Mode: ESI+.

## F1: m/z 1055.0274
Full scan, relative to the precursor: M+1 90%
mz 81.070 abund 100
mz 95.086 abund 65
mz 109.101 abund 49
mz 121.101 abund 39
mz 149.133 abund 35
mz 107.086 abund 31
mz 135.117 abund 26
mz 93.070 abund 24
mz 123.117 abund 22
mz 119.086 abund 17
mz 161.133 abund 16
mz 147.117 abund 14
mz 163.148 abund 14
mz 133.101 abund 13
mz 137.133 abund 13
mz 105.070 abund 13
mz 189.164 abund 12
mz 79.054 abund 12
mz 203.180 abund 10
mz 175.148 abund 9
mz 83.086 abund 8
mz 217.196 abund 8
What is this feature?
Small ions: 163.148 C12H19+, 161.133 C12H17+, 149.133 C11H17+, 147.117 C11H15+, 137.133 C10H17+, 135.117 C10H15+, 133.101 C10H13+, 123.117 C9H15+, 121.101 C9H13+, 119.086 C9H11+, 109.101 C8H13+, 107.086 C8H11+, 105.070 C8H9+, 95.086 C7H11+, 93.070 C7H9+, 83.086 C6H11+, 81.070 C6H9+, 79.054 C6H7+. No confident formula. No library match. Observed at 12.3 min. CE 30.

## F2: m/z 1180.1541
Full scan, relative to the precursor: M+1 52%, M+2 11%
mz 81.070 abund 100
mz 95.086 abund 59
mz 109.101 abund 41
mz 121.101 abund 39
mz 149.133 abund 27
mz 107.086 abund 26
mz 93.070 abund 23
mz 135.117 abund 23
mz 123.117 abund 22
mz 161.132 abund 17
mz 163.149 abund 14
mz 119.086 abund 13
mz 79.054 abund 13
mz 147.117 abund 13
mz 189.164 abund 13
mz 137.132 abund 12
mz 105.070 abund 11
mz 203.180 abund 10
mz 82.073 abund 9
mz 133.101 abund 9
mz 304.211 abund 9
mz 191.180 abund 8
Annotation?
Small ions: 163.149 C12H19+, 161.132 C12H17+, 149.133 C11H17+, 137.132 C10H17+, 135.117 C10H15+, 133.101 C10H13+, 123.117 C9H15+, 121.101 C9H13+, 119.086 C9H11+, 109.101 C8H13+, 107.086 C8H11+, 105.070 C8H9+, 95.086 C7H11+, 93.070 C7H9+, 81.070 C6H9+, 79.054 C6H7+. No confident formula. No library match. Observed at 12.5 min. CE 30.

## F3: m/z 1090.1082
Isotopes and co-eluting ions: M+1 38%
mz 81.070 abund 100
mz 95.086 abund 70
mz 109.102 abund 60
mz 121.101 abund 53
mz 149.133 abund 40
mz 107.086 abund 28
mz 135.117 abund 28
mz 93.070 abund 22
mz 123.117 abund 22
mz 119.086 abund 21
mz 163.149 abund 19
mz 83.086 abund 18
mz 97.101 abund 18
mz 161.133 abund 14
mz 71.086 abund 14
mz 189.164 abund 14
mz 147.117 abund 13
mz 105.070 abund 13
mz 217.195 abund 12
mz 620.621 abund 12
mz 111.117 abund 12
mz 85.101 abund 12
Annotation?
Small ions: 161.133 C12H17+, 149.133 C11H17+, 147.117 C11H15+, 135.117 C10H15+, 123.117 C9H15+, 121.101 C9H13+, 119.086 C9H11+, 111.117 C8H15+, 109.102 C8H13+, 107.086 C8H11+, 105.070 C8H9+, 97.101 C7H13+, 95.086 C7H11+, 93.070 C7H9+, 85.101 C6H13+, 83.086 C6H11+, 81.070 C6H9+, 71.086 C5H11+. No confident formula. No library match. Observed at 12.5 min. CE 30.

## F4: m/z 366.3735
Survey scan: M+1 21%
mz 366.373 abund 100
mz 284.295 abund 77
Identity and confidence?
[M+H]+ of C24H47NO; a weak lead is N-cyclohexyloctadecanamide, CCCCCCCCCCCCCCCCCC(=O)NC1CCCCC1 or something close to it. Estimated probability 0.70. Observed at 4.0 min. CE 30.
Possible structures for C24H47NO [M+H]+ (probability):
  N-cyclohexyloctadecanamide, CCCCCCCCCCCCCCCCCC(=O)NC1CCCCC1 70%
  something else 30%
Annotated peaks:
  366.373 = precursor
  284.295 = C18H38NO+ loss of C6H10

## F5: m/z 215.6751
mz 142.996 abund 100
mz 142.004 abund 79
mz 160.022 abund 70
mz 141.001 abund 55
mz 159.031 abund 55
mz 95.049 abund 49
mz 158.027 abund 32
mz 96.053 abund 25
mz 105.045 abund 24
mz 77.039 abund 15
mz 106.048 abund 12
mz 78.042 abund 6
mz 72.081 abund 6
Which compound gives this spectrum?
No confident formula. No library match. Observed at 4.6 min. CE 30.

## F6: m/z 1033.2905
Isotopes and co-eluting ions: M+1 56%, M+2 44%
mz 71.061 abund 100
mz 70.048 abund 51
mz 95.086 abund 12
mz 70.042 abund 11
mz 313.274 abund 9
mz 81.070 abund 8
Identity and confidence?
Small ions: 95.086 C7H11+, 81.070 C6H9+, 71.061 C3H7N2+. No confident formula. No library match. Observed at 8.4 min. CE 30.

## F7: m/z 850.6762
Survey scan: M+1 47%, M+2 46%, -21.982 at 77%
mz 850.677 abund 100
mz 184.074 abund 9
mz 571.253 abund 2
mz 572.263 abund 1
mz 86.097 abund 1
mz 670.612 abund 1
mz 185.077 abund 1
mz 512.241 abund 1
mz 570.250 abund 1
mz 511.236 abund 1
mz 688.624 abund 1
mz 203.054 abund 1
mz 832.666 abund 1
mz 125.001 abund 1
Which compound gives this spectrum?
Neutral losses: C6H12O6 to 670.612. Small ions: 86.097 C5H12N+. No confident formula. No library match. Observed at 6.9 min. CE 30.

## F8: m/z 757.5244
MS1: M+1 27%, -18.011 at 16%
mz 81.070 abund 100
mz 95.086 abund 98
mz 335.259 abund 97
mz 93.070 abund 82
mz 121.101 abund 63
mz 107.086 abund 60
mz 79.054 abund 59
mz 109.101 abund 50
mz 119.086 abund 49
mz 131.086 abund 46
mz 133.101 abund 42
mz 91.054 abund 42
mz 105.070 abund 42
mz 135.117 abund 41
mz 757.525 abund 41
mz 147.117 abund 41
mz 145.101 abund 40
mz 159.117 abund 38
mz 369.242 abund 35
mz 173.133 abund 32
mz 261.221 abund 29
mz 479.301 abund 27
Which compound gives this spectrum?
Formula candidates: C38H78O12P+, score 0.58; C45H73O9+, score 0.30; C43H74NaO9+, score 0.10. The first would be C38H77O12P as [M+H]+. Under C38H78O12P+: main product ions: 369.242 C24H33O3+, 335.259 C21H35O3+, 261.221 C18H29O+, 173.133 C13H17+, 159.117 C12H15+, 147.117 C11H15+, 145.101 C11H13+, 135.117 C10H15+, 133.101 C10H13+, 131.086 C10H11+, 121.101 C9H13+, 119.086 C9H11+, 109.101 C8H13+, 107.086 C8H11+, 105.070 C8H9+, 95.086 C7H11+, 93.070 C7H9+, 91.054 C7H7+, 81.070 C6H9+, 79.054 C6H7+. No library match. Observed at 4.3 min. CE 30.

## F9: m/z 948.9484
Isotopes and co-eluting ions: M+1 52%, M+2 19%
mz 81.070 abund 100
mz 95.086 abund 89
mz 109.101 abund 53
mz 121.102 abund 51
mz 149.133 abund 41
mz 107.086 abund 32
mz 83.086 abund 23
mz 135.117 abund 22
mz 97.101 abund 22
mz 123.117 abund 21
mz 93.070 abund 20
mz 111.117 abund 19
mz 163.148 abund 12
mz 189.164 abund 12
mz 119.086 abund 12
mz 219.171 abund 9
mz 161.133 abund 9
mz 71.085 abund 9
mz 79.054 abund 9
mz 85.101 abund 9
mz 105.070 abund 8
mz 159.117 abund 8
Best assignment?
Small ions: 161.133 C12H17+, 159.117 C12H15+, 149.133 C11H17+, 135.117 C10H15+, 123.117 C9H15+, 121.102 C9H13+, 119.086 C9H11+, 111.117 C8H15+, 109.101 C8H13+, 107.086 C8H11+, 105.070 C8H9+, 97.101 C7H13+, 95.086 C7H11+, 93.070 C7H9+, 85.101 C6H13+, 83.086 C6H11+, 81.070 C6H9+, 79.054 C6H7+, 71.085 C5H11+. No confident formula. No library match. Observed at 12.3 min. CE 30.

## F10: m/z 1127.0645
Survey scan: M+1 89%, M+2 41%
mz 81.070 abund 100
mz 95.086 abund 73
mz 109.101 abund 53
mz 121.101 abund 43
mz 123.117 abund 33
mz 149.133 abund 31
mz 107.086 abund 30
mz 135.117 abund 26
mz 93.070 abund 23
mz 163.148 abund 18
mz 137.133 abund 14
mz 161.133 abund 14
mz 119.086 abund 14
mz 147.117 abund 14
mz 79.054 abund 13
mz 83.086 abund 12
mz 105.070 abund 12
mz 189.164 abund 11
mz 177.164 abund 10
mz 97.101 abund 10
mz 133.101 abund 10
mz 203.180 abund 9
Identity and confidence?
Best ion formula, uncertain: C80H136NO+. Estimated probability 0.62. Observed at 11.9 min. CE 30.
Possible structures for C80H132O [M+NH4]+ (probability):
  Dolichol-16, CC(C)=CCCC(C)=CCCC(C)=CCCC(C)=CCCC(C)=CCCC(C)=CCCC(C)=CCCC(C)=CCCC(C)=CCCC(C)=CCCC(C)=CCCC(C)=CCCC(C)=CCCC(C)=CCCC(C)=CCCC(C)CCO 29%
  something else 71%
Annotated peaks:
  203.180 = C15H23+
  189.164 = C14H21+
  177.164 = C13H21+
  163.148 = C12H19+
  161.133 = C12H17+
  149.133 = C11H17+
  147.117 = C11H15+
  137.133 = C10H17+
  135.117 = C10H15+
  133.101 = C10H13+
  123.117 = C9H15+
  121.101 = C9H13+
  119.086 = C9H11+
  109.101 = C8H13+
  107.086 = C8H11+
  105.070 = C8H9+
  97.101 = C7H13+
  95.086 = C7H11+
  93.070 = C7H9+
  83.086 = C6H11+
  81.070 = C6H9+
  79.054 = C6H7+

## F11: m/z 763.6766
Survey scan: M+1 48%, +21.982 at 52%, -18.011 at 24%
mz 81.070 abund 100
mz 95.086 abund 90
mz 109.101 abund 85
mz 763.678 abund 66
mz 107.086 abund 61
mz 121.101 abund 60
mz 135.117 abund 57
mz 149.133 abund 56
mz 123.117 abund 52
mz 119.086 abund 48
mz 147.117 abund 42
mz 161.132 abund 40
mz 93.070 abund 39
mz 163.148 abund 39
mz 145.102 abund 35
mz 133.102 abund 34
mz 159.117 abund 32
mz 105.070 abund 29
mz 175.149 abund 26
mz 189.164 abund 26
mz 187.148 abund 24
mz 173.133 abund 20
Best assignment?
Small ions: 173.133 C13H17+, 161.132 C12H17+, 159.117 C12H15+, 149.133 C11H17+, 147.117 C11H15+, 145.102 C11H13+, 135.117 C10H15+, 133.102 C10H13+, 123.117 C9H15+, 121.101 C9H13+, 119.086 C9H11+, 109.101 C8H13+, 107.086 C8H11+, 105.070 C8H9+, 95.086 C7H11+, 93.070 C7H9+, 81.070 C6H9+. No confident formula. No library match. Observed at 9.1 min. CE 30.

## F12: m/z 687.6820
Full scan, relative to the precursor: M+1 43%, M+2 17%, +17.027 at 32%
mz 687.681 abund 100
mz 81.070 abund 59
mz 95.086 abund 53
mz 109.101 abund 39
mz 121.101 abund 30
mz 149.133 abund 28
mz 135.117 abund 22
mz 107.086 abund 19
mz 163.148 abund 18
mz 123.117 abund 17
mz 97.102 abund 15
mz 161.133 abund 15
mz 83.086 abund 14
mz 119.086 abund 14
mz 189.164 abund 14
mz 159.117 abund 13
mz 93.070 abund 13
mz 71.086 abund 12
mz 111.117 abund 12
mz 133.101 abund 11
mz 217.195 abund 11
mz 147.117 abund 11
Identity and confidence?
Formula candidates: C50H87+, score 0.83. The first would be C50H86 as [M+H]+. Under C50H87+: assigned ions: 217.195 C16H25+, 189.164 C14H21+, 163.148 C12H19+, 161.133 C12H17+, 159.117 C12H15+, 149.133 C11H17+, 147.117 C11H15+, 135.117 C10H15+, 133.101 C10H13+, 123.117 C9H15+, 121.101 C9H13+, 119.086 C9H11+, 111.117 C8H15+, 109.101 C8H13+, 107.086 C8H11+, 97.102 C7H13+, 95.086 C7H11+, 93.070 C7H9+, 83.086 C6H11+, 81.070 C6H9+, 71.086 C5H11+. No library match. Observed at 12.2 min. CE 30.

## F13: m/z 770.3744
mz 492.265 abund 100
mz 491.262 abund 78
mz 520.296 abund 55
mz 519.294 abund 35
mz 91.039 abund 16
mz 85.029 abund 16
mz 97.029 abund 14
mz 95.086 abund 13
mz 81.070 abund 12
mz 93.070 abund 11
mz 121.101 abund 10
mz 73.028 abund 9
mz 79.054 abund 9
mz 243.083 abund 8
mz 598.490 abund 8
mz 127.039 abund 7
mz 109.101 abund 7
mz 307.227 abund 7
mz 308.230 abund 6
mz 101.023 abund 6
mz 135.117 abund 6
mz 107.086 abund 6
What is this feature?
Small ions: 135.117 C10H15+, 127.039 C6H7O3+, 121.101 C9H13+, 109.101 C8H13+, 107.086 C8H11+, 101.023 C4H5O3+, 97.029 C5H5O2+, 95.086 C7H11+, 93.070 C7H9+, 91.039 C3H7O3+, 85.029 C4H5O2+, 81.070 C6H9+, 79.054 C6H7+, 73.028 C3H5O2+. No confident formula. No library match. The spectrum may be mixed. Observed at 3.9 min. CE 30.

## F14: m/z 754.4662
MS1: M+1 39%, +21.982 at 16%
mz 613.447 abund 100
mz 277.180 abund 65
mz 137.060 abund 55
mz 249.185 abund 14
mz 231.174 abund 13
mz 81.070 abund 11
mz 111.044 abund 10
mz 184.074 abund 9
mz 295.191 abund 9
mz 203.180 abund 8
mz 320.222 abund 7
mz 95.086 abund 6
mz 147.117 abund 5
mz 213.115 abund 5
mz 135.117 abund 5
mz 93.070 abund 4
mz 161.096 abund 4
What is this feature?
Best ion formula, uncertain: C40H69NO10P+. Likely class: Glycerophospholipids. Estimated probability 0.89. Observed at 3.1 min. CE 30.
Annotated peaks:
  613.447 = C38H61O6+
  320.222 = C19H30NO3+
  295.191 = C17H27O4+
  277.180 = C17H25O3+
  249.185 = C16H25O2+
  231.174 = C16H23O+
  203.180 = C15H23+
  184.074 = C5H15NO4P+
  161.096 = C11H13O+
  147.117 = C11H15+
  137.060 = C8H9O2+
  135.117 = C10H15+
  111.044 = C6H7O2+
  95.086 = C7H11+
  93.070 = C7H9+
  81.070 = C6H9+

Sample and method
Source: Arabidopsis thaliana
Acquired on: Thermo Q Exactive HF hybrid Orbitrap
Material: plant tissue
Method: lipidomics, CSH C18, positive mode
Dataset: Arabidopsis Nit1 knockout metabolomics
Accession: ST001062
